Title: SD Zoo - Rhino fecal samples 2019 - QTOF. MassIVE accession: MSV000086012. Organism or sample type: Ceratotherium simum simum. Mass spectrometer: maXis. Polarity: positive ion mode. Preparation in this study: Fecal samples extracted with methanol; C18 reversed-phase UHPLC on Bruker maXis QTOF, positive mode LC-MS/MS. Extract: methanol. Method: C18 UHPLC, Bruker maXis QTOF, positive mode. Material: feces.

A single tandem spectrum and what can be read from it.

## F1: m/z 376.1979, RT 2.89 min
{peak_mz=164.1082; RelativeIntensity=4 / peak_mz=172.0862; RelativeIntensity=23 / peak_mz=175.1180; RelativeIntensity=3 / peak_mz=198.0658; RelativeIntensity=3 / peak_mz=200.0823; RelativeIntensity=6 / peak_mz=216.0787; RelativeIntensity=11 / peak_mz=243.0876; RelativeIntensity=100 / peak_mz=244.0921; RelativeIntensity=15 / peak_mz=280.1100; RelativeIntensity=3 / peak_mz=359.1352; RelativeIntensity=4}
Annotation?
Not annotated.
